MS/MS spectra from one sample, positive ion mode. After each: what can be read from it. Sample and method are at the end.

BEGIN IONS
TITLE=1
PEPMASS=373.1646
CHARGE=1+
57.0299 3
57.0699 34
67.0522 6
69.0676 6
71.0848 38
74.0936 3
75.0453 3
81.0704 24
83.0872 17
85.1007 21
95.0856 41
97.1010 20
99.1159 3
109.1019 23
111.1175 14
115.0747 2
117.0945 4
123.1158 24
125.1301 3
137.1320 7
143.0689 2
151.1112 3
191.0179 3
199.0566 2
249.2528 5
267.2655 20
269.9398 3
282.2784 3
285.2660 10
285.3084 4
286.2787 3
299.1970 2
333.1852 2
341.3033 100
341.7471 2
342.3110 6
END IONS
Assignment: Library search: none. Formula: undetermined. Low-mass fragments fit 137.1320 C10H17+, 123.1158 C9H15+, 109.1019 C8H13+, 97.1010 C7H13+, 95.0856 C7H11+, 85.1007 C6H13+, 81.0704 C6H9+, 71.0848 C5H11+, 57.0699 C4H9+. Retention time: 12.0 min.

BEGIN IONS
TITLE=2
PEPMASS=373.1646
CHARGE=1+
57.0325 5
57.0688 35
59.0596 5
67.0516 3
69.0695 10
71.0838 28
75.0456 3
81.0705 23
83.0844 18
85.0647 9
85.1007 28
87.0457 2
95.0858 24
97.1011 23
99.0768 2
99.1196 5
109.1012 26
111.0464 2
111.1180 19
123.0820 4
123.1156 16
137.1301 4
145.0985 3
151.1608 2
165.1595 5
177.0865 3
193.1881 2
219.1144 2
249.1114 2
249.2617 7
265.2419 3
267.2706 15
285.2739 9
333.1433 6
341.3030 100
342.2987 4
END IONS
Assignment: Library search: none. Formula: undetermined. Low-mass fragments fit 123.1156 C9H15+, 109.1012 C8H13+, 97.1011 C7H13+, 95.0858 C7H11+, 85.1007 C6H13+, 83.0844 C6H11+, 81.0705 C6H9+, 69.0695 C5H9+, 59.0596 C2H7N2+, 57.0688 C4H9+. Retention time: 12.1 min.

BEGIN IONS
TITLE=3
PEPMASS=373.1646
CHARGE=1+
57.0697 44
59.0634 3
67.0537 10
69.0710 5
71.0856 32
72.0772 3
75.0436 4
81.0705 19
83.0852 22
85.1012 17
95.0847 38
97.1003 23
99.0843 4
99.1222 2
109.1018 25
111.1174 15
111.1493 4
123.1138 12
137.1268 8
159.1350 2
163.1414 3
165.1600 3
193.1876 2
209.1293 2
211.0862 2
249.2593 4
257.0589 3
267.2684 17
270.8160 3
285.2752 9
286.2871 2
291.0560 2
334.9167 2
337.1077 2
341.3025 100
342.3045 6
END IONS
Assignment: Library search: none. Formula: undetermined. Low-mass fragments fit 111.1174 C8H15+, 109.1018 C8H13+, 97.1003 C7H13+, 95.0847 C7H11+, 85.1012 C6H13+, 83.0852 C6H11+, 81.0705 C6H9+, 71.0856 C5H11+, 67.0537 C5H7+, 57.0697 C4H9+. Retention time: 12.2 min.

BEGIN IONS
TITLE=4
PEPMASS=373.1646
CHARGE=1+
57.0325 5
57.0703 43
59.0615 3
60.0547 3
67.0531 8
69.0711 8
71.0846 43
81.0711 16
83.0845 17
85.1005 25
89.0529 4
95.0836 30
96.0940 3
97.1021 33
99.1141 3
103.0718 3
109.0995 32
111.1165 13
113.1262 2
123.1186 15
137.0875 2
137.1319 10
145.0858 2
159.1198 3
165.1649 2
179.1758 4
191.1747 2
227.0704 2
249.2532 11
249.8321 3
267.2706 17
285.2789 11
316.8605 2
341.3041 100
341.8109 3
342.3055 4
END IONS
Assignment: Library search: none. Formula: undetermined. Low-mass fragments fit 137.1319 C10H17+, 111.1165 C8H15+, 85.1005 C6H13+, 83.0845 C6H11+, 71.0846 C5H11+, 57.0703 C4H9+. Retention time: 12.2 min.

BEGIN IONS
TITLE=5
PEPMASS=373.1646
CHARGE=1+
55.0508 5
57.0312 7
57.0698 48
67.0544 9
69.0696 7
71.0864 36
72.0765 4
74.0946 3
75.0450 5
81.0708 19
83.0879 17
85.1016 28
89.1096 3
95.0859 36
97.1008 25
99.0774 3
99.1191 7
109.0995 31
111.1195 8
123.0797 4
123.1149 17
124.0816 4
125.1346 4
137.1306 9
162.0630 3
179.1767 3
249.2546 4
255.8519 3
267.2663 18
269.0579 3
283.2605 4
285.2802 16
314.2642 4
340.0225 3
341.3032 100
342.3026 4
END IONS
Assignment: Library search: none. Formula: undetermined. Low-mass fragments fit 97.1008 C7H13+, 95.0859 C7H11+, 85.1016 C6H13+, 69.0696 C5H9+, 67.0544 C5H7+, 57.0698 C4H9+. Retention time: 12.3 min.

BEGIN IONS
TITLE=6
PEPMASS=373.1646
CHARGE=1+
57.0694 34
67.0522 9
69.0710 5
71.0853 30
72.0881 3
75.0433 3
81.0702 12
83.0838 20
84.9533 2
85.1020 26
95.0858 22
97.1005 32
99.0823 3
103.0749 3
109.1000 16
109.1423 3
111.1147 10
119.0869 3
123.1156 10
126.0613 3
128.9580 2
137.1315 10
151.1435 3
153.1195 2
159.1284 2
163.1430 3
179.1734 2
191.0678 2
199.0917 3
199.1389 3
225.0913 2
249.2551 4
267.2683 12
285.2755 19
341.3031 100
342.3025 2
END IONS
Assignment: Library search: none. Formula: undetermined. Low-mass fragments fit 137.1315 C10H17+, 109.1000 C8H13+, 97.1005 C7H13+, 95.0858 C7H11+, 81.0702 C6H9+, 71.0853 C5H11+, 57.0694 C4H9+. Retention time: 12.4 min.

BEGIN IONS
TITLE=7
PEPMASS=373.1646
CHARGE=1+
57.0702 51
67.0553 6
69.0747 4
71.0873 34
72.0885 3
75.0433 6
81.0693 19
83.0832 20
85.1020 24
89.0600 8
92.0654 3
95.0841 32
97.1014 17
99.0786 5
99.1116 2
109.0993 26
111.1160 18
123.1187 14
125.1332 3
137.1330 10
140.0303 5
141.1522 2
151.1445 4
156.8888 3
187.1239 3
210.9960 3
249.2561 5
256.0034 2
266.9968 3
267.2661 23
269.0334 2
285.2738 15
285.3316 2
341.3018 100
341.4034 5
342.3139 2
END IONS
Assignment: Tentative composition C19H26NaO6+. This spectrum alone may not be enough to confirm it. Some main peaks are unassigned, so the spectrum may be mixed. Retention time: 12.5 min.

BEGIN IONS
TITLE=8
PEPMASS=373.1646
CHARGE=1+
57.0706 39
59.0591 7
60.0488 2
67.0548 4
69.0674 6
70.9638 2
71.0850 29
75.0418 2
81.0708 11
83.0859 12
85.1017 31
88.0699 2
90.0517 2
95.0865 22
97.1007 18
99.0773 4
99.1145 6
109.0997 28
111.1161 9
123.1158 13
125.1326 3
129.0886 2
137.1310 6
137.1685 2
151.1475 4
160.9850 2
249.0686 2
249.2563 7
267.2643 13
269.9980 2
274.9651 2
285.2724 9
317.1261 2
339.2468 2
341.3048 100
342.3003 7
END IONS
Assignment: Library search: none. Formula: undetermined. Low-mass fragments fit 123.1158 C9H15+, 111.1161 C8H15+, 97.1007 C7H13+, 85.1017 C6H13+, 83.0859 C6H11+, 71.0850 C5H11+, 57.0706 C4H9+. Retention time: 12.5 min.

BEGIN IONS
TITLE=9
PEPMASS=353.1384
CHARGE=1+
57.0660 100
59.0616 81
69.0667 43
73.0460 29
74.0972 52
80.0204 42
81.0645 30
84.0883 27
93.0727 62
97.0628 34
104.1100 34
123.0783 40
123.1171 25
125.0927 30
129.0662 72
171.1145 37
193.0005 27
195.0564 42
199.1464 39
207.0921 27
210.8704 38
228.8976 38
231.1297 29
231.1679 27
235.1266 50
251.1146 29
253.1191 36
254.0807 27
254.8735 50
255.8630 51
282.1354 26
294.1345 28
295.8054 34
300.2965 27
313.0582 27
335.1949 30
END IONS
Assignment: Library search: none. Formula: undetermined. Low-mass fragments fit 123.1171 C9H15+, 74.0972 C4H12N+. Retention time: 12.5 min.

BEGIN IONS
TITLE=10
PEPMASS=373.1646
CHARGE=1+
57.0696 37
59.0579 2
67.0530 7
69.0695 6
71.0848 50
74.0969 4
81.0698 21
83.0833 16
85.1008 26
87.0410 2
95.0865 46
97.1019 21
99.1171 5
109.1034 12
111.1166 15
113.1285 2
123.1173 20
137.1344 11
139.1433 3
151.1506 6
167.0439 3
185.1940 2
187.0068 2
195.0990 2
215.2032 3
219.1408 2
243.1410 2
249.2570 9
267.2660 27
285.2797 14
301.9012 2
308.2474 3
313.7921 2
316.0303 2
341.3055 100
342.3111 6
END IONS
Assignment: Tentative composition C19H26NaO6+. This spectrum alone may not be enough to confirm it. Retention time: 12.6 min.

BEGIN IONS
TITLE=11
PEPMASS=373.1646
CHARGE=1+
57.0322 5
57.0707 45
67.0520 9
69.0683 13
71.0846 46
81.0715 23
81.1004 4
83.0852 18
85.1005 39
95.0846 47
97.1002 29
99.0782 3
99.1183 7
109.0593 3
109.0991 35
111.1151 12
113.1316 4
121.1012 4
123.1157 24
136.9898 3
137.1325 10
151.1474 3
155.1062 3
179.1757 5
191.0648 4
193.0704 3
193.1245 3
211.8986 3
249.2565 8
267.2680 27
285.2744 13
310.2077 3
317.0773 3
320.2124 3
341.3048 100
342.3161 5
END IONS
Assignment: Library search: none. Formula: undetermined. Low-mass fragments fit 137.1325 C10H17+, 123.1157 C9H15+, 97.1002 C7H13+, 95.0846 C7H11+, 85.1005 C6H13+, 83.0852 C6H11+, 71.0846 C5H11+, 57.0707 C4H9+. Retention time: 12.6 min.

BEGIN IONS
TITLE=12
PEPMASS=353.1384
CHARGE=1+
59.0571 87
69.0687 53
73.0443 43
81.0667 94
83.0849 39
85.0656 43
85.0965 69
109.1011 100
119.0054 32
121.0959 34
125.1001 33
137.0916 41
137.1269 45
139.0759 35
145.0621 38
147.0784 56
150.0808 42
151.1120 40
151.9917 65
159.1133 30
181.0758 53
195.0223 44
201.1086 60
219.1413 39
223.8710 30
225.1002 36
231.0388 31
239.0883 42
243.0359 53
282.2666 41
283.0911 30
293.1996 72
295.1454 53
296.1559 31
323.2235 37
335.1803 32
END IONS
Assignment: Tentative composition C21H21O5+. This spectrum alone may not be enough to confirm it. Some main peaks are unassigned, so the spectrum may be mixed. Retention time: 12.6 min.

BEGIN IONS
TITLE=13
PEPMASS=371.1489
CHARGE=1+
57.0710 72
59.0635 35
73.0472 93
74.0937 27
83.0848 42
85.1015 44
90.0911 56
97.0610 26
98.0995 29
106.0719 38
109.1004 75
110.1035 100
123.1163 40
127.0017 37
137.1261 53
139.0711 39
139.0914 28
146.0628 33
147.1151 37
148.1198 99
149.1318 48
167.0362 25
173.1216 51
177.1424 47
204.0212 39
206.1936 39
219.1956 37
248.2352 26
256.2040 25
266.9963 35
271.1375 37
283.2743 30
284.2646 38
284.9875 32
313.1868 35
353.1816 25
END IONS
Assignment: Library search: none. Formula: undetermined. Low-mass fragments fit 149.1318 C11H17+, 127.0017 C5H3O4+, 123.1163 C9H15+, 109.1004 C8H13+, 90.0911 C4H12NO+, 85.1015 C6H13+, 83.0848 C6H11+. Retention time: 12.7 min.

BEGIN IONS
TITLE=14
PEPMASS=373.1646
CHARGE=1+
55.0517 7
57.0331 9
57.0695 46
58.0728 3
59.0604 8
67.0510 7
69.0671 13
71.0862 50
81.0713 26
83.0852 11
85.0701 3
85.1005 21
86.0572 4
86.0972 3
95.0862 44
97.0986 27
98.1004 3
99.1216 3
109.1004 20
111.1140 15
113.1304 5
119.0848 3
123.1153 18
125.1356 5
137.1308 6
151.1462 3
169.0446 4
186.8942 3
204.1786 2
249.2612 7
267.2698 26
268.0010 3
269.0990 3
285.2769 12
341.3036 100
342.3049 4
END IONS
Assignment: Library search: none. Formula: undetermined. Low-mass fragments fit 109.1004 C8H13+, 95.0862 C7H11+, 85.1005 C6H13+, 83.0852 C6H11+, 71.0862 C5H11+, 59.0604 C2H7N2+, 57.0695 C4H9+, 57.0331 C3H5O+. Retention time: 12.7 min.

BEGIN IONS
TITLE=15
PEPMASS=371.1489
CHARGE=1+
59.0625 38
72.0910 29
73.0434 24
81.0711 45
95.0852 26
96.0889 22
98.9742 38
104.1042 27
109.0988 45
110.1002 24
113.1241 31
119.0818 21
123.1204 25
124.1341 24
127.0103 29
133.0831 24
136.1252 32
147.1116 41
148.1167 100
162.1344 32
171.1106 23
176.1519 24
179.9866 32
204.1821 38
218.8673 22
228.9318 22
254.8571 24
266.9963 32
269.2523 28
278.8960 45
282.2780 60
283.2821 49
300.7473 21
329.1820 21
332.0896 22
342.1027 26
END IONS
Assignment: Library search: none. Formula: undetermined. Low-mass fragments fit 147.1116 C6H15N2O2+, 95.0852 C7H11+. Retention time: 12.7 min.

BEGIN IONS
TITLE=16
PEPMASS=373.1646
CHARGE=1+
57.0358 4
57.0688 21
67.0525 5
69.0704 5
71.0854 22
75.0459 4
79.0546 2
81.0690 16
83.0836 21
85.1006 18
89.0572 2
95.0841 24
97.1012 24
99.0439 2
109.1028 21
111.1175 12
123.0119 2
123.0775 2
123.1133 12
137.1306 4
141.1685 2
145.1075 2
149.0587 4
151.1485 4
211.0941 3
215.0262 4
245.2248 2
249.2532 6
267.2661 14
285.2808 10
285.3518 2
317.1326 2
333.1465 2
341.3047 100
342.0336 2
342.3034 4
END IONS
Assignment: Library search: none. Formula: undetermined. Low-mass fragments fit 111.1175 C8H15+, 97.1012 C7H13+, 85.1006 C6H13+, 81.0690 C6H9+, 71.0854 C5H11+, 57.0688 C4H9+. Retention time: 12.7 min.

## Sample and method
Species: Homo sapiens
Mass spectrometer: 6520 Quadrupole Time-of-Flight LC/MS
Study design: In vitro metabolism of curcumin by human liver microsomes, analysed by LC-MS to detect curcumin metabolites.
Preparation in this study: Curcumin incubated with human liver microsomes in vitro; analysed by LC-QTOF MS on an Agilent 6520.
Setting: in vitro incubation
Treatment: curcumin
Material: human liver microsomes
Data set: curcumin metabolite by human liver microsomes in vitro
